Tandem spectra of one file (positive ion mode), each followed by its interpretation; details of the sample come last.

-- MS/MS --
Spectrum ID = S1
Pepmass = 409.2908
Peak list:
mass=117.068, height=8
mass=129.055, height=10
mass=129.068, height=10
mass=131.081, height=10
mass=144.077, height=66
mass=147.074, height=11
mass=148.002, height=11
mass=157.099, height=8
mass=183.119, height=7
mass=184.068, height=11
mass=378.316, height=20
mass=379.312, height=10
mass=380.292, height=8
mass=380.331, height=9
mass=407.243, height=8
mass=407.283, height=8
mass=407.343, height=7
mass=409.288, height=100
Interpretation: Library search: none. No confident formula. It comes off at 6.2 min.

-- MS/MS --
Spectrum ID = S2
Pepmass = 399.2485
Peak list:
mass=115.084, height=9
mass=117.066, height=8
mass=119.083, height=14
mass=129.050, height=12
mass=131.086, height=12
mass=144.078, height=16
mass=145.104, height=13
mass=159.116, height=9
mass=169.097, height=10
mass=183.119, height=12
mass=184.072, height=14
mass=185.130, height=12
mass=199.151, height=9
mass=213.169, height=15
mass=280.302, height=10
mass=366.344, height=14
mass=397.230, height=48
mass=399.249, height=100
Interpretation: Best ion formula, uncertain: C23H36NaO4+. This scan alone may not settle the call. It comes off at 6.3 min.

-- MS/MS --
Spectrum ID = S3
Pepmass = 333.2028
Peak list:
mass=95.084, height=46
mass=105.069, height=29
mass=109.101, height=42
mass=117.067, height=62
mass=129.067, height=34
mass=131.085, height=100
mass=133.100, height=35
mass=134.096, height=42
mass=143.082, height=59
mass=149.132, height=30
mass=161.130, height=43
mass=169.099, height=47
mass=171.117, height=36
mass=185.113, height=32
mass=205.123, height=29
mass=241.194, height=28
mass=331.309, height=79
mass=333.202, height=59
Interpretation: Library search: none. No confident formula. Low-mass fragments fit 149.132 C11H17+, 134.096 C9H12N+. It comes off at 6.3 min.

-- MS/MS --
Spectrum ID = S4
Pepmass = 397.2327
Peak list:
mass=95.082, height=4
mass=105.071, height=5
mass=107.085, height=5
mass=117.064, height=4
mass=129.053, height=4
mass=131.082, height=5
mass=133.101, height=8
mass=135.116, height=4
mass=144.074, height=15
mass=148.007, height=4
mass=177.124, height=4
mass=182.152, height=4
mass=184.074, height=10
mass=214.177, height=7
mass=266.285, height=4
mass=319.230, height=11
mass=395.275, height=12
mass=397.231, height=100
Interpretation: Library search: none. No confident formula. Low-mass fragments fit 117.064 C4H9N2O2+. It comes off at 6.4 min.

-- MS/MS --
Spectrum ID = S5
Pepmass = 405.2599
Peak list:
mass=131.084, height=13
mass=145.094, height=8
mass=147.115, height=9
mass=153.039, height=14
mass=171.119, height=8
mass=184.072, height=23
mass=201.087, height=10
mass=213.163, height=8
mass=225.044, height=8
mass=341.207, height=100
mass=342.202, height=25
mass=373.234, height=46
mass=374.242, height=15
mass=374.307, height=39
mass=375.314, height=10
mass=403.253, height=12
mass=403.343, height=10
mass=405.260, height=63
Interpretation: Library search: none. No confident formula. Precursor loses CH4O to 373.234. It comes off at 6.4 min.

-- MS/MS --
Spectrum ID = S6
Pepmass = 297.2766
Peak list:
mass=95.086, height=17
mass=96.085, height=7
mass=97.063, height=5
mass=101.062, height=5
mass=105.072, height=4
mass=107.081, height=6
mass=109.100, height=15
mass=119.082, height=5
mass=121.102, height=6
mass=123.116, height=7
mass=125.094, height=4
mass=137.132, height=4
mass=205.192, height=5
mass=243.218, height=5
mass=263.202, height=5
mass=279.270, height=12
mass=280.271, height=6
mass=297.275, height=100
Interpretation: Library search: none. Candidate ion formulas, none certain: C19H37O2+ (score 0.31, explains 37%). Low-mass fragments fit 137.132 C10H17+, 95.086 C7H11+. It comes off at 6.7 min.

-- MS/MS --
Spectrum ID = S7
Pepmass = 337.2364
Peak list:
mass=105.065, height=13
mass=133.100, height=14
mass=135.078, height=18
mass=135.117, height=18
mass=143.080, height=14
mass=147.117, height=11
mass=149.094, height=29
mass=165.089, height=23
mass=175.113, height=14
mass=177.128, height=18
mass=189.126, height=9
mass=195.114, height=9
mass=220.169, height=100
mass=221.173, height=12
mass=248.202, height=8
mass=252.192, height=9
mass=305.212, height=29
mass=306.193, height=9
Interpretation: Best ion formula, uncertain: C20H33O4+. It comes off at 6.8 min.

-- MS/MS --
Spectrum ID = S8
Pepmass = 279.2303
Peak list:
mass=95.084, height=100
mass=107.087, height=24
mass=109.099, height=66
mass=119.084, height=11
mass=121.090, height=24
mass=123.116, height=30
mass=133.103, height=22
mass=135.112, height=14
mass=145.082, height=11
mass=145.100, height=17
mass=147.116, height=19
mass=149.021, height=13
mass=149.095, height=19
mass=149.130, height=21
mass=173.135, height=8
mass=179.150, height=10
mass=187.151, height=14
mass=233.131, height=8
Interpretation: The ion is C18H31O2+. This scan alone may not settle the call. Much of the strong signal is not assigned to this ion. It comes off at 6.9 min.

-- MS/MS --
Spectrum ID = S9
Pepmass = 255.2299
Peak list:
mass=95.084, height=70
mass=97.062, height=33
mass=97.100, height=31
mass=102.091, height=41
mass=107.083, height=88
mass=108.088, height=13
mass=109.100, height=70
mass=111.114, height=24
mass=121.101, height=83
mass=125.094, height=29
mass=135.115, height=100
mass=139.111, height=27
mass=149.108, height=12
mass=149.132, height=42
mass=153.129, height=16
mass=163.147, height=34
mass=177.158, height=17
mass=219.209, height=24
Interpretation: The ion is C16H31O2+. This scan alone may not settle the call. Much of the strong signal is not assigned to this ion. It comes off at 7.1 min.

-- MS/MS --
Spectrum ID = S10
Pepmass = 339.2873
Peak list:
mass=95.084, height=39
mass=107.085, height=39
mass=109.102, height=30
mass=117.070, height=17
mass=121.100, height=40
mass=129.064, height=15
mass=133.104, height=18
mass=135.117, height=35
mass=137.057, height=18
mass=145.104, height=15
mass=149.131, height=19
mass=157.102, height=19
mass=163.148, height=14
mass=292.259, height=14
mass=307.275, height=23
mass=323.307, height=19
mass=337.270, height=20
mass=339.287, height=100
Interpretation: The ion is C21H39O3+. This scan alone may not settle the call. Much of the strong signal is not assigned to this ion. It comes off at 7.2 min.

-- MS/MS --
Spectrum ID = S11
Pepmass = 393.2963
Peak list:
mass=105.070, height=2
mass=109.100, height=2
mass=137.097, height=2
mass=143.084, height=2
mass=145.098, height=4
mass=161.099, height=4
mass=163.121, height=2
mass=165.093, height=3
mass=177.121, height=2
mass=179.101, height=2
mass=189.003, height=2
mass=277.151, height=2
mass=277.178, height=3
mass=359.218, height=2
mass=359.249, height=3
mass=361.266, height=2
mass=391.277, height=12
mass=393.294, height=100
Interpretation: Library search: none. No confident formula. Low-mass fragments fit 137.097 C9H13O+, 105.070 C8H9+. It comes off at 7.5 min.

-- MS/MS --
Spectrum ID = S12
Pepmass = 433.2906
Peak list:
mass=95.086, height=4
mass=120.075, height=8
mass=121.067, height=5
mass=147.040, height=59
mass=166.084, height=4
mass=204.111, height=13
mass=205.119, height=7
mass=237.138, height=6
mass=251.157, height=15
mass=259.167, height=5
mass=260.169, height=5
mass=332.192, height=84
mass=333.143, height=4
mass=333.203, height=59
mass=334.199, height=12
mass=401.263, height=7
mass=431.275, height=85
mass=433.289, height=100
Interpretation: Best ion formula, uncertain: C24H42NaO5+. May be an in-source fragment. It comes off at 7.5 min.

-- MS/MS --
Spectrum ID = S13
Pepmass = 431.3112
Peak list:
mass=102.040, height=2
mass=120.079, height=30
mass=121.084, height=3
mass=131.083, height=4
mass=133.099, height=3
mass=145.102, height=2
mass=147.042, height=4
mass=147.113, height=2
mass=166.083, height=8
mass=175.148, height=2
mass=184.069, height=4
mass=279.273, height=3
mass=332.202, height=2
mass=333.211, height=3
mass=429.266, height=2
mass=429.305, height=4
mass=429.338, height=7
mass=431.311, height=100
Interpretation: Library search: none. Candidate ion formulas, none certain: C22H43N2O6+ (score 0.11, explains 59%). It comes off at 7.6 min.

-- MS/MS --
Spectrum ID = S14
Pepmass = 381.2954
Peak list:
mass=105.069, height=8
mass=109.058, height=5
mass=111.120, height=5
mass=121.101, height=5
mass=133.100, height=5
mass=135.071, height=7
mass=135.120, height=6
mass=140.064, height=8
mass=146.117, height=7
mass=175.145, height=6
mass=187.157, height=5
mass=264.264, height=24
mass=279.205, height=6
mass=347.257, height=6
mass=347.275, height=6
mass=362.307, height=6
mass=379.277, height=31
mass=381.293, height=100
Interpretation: Best ion formula, uncertain: C21H42NaO4+. This ion alone may not settle the call. It comes off at 7.6 min.

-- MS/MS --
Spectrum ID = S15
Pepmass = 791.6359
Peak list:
mass=184.072, height=10
mass=407.310, height=100 [C23H44NaO4+]
mass=408.314, height=25
mass=409.321, height=4
mass=433.291, height=3
Interpretation: Best ion formula, uncertain: C46H88NaO8+. Estimated probability 0.58. It comes off at 7.8 min.

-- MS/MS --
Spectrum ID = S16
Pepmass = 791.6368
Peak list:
mass=184.072, height=12
mass=407.311, height=100 [C23H44NaO4+]
mass=408.314, height=25
mass=409.324, height=13 [C23H46NaO4+]
Interpretation: Best ion formula, uncertain: C46H88NaO8+. Estimated probability 0.58. It comes off at 7.8 min.

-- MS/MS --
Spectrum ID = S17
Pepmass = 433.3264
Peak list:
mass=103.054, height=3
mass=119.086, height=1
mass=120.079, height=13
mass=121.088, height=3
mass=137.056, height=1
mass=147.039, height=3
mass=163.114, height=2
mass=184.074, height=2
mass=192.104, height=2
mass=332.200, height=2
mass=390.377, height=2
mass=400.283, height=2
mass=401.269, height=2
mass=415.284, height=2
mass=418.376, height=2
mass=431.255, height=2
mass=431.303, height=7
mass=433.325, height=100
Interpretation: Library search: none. No confident formula. Low-mass fragments fit 119.086 C9H11+, 103.054 C8H7+. It comes off at 7.9 min.

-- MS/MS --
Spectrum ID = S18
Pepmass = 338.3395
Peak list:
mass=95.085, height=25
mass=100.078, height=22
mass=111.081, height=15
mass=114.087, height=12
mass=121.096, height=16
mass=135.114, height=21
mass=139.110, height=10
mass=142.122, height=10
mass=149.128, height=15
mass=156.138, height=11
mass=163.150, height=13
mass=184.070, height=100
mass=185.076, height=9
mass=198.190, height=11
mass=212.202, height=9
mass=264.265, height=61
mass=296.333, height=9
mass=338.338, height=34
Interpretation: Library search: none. No confident formula. Low-mass fragments fit 121.096 C4H13N2O2+. It comes off at 8.4 min.

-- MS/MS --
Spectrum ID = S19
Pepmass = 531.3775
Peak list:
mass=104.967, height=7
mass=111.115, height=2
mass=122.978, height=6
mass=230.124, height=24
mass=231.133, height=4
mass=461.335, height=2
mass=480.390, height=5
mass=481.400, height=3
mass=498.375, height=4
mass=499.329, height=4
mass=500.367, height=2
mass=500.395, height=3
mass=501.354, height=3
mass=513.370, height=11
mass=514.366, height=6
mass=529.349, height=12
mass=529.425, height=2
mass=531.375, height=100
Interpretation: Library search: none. No confident formula. Precursor loses H2O to 513.370. It comes off at 8.5 min.

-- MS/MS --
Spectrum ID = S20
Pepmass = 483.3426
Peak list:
mass=121.104, height=2
mass=191.070, height=5 [C11H11O3+]
mass=217.044, height=20 [C7H9N2O6+]
mass=218.040, height=2
mass=235.055, height=9
mass=236.232, height=16
mass=237.238, height=3
mass=243.064, height=5 [C14H11O4+]
mass=252.266, height=2 [C17H34N+]
mass=255.242, height=2 [C15H31N2O+]
mass=264.264, height=11
mass=437.339, height=24 [C25H45N2O4+]
mass=438.341, height=9
mass=468.249, height=5
mass=468.319, height=34
mass=469.323, height=13
mass=481.357, height=2
mass=483.343, height=100 [precursor]
Interpretation: Best ion formula, uncertain: C26H47N2O6+. This ion alone may not settle the call. Estimated probability 0.73. It comes off at 8.5 min.

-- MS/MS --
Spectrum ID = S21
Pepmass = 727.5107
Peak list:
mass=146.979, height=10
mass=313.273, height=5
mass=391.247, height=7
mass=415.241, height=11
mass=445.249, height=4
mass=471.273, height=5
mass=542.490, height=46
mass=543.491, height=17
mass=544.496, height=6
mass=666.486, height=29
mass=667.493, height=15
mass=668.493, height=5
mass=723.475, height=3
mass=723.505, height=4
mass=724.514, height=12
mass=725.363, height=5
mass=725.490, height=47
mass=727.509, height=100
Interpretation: Best ion formula, uncertain: C42H72NaO8+. This ion alone may not settle the call. It comes off at 8.5 min.

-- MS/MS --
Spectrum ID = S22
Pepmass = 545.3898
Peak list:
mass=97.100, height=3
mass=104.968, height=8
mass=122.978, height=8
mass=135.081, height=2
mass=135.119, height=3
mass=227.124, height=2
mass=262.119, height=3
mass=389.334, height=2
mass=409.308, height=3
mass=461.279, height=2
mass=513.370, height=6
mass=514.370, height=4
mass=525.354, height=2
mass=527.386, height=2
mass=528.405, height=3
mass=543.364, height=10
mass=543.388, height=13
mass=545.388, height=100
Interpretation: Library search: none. No confident formula. Low-mass fragments fit 97.100 C7H13+. It comes off at 8.6 min.

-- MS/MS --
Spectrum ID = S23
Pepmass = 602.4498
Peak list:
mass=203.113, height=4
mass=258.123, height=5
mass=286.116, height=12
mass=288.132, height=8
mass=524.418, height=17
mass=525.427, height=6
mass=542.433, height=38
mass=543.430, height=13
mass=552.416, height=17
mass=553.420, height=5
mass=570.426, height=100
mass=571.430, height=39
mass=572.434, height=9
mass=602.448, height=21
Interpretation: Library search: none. Candidate ion formulas, none certain: C35H60N3O5+ (score 0.13, explains 87%). Precursor loses CH4O to 570.426, C2H4O2 to 542.433. It comes off at 8.6 min.

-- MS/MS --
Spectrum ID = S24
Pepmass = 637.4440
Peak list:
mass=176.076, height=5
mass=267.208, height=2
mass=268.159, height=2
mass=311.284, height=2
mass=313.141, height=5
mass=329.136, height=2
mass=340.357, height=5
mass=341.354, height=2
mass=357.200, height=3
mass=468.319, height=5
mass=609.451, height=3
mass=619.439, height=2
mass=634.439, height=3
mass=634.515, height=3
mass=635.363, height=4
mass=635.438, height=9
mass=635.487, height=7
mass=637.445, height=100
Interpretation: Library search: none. No confident formula. Precursor loses CO to 609.451. It comes off at 8.7 min.

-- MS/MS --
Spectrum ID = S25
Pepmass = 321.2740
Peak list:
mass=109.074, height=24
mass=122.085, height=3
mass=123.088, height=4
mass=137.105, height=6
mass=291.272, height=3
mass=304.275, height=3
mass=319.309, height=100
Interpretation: Best ion formula, uncertain: C19H38NaO2+. This ion alone may not settle the call. Much of the strong signal is not assigned to this ion. It comes off at 8.7 min.

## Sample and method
Source given for the study: animalia
Mass spectrometer: maXis
Preparation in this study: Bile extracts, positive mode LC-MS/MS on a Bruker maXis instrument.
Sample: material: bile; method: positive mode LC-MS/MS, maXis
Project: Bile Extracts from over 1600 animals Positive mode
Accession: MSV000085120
